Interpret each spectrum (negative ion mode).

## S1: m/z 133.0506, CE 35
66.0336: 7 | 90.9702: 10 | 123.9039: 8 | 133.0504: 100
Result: Ion formula probably C5H9O4-. It comes off at 1601 s.

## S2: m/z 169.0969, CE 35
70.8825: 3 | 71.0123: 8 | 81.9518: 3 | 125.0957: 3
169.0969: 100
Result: Ion formula probably C8H13N2O2-. This spectrum alone may not be enough to confirm it. It comes off at 1622 s.

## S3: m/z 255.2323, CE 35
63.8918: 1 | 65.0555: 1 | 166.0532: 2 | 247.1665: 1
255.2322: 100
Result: Composition C16H31O2-; not identified further. It comes off at 1583 s.

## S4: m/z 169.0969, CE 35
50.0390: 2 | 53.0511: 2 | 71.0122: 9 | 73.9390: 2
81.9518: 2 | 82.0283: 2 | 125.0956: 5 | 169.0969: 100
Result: Composition C8H13N2O2-; not identified further. This scan alone may not settle the call. It comes off at 1672 s.

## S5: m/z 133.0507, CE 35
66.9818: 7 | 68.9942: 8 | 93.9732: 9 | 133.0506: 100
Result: Ion formula probably C5H9O4-. It comes off at 1576 s.

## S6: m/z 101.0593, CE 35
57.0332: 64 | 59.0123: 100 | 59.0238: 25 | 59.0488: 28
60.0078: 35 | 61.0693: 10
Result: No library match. Formula: undetermined. Losses from the precursor: C2H2O to 59.0488, C3H6 to 59.0123. It comes off at 1580 s.

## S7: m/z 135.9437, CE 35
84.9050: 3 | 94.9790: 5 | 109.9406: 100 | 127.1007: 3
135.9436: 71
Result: Likely inorganic or metal-containing ion. It comes off at 1668 s.

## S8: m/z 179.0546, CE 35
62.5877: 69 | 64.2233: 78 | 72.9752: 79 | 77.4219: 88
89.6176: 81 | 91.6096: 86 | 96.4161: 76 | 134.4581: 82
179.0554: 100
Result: Ion formula probably C6H11O6-. This ion alone may not settle the call. Much of the strong signal is not assigned to this ion. It comes off at 1658 s.

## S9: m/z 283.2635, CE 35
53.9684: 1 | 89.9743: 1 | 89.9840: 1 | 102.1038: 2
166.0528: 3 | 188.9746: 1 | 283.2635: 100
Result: Ion formula probably C18H35O2-. It comes off at 1598 s.

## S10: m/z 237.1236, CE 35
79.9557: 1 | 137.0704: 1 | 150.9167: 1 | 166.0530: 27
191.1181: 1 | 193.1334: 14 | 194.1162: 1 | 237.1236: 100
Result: Ion formula probably C12H17N2O3-. This scan alone may not settle the call. It comes off at 1605 s.

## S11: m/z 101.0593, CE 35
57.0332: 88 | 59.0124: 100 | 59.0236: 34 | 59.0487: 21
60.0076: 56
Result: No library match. Formula: undetermined. Losses from the precursor: C2H2O to 59.0487, C3H6 to 59.0124. It comes off at 1605 s.

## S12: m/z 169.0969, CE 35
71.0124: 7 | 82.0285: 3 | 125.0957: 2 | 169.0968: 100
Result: Composition C8H13N2O2-; not identified further. This scan alone may not settle the call. It comes off at 1573 s.

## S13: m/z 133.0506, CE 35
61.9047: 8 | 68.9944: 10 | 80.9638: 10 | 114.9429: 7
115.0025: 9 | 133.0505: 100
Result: Ion formula probably C5H9O4-. It comes off at 1651 s.

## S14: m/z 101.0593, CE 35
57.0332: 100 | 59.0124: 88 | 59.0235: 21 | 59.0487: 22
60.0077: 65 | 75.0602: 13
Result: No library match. Formula: undetermined. Losses from the precursor: C3H6 to 59.0124. The spectrum may be mixed. It comes off at 1640 s.

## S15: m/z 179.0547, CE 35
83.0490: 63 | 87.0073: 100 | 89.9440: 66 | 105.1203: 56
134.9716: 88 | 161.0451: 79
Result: Ion formula probably C6H11O6-. This ion alone may not settle the call. It comes off at 1584 s.

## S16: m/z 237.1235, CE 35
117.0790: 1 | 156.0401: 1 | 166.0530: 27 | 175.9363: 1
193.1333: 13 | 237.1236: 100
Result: Ion formula probably C12H17N2O3-. It comes off at 1654 s.

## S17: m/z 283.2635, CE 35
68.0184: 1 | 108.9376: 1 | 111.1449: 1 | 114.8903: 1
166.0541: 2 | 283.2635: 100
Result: Ion formula probably C18H35O2-. It comes off at 1573 s.

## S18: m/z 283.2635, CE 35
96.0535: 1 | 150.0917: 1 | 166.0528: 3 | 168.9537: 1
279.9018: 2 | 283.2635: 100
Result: Ion formula probably C18H35O2-. It comes off at 1647 s.

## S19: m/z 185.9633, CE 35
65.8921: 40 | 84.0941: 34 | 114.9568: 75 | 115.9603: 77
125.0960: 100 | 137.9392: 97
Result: Likely inorganic or metal-containing ion. It comes off at 1644 s.

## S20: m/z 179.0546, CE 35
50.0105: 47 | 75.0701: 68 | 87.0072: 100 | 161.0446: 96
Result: Ion formula probably C6H11O6-. This ion alone may not settle the call. Much of the strong signal is not assigned to this ion. It comes off at 1634 s.

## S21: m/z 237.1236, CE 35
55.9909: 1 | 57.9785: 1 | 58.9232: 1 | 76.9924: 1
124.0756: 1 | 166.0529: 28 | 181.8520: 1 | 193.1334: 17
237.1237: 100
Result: Ion formula probably C12H17N2O3-. It comes off at 1629 s.

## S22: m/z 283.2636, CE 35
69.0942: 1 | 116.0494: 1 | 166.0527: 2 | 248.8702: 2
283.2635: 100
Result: Composition C18H35O2-; not identified further. It comes off at 1623 s.

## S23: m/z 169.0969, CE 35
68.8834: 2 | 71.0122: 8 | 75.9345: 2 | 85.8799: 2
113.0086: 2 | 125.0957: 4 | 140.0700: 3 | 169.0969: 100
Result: Composition C8H13N2O2-; not identified further. This scan alone may not settle the call. It comes off at 1598 s.

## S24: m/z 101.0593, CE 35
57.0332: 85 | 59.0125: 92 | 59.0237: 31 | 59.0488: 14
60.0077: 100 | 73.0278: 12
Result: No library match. Formula: undetermined. Losses from the precursor: C3H6 to 59.0125. The spectrum may be mixed. It comes off at 1671 s.

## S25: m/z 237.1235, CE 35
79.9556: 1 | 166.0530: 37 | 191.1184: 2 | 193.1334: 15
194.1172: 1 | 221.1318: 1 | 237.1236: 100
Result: Ion formula probably C12H17N2O3-. This scan alone may not settle the call. It comes off at 1580 s.

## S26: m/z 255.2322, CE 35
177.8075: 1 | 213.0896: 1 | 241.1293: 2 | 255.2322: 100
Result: Composition C16H31O2-; not identified further. It comes off at 1633 s.

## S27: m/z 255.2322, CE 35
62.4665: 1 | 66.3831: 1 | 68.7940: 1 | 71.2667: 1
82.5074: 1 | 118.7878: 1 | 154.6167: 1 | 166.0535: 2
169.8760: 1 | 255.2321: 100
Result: Composition C16H31O2-; not identified further. This scan alone may not settle the call. It comes off at 1657 s.

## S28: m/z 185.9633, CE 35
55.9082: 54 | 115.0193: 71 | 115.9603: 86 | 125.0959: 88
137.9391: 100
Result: Likely inorganic or metal-containing ion. This scan alone may not settle the call. It comes off at 1587 s.

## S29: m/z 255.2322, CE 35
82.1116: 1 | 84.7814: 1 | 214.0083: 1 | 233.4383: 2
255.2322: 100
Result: Ion formula probably C16H31O2-. This scan alone may not settle the call. It comes off at 1608 s.

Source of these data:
Source: Mus musculus
Acquired on: Thermo Q Exactive Orbitrap
Study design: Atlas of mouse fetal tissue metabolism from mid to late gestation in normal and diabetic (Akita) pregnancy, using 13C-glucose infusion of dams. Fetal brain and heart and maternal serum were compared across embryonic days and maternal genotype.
Run details: genotype: wild type dam; treatment: 13C-glucose infusion of dam for 3 hours; material: fetal brain; time: embryonic day 15; health: normal pregnancy (euglycemic)
Study: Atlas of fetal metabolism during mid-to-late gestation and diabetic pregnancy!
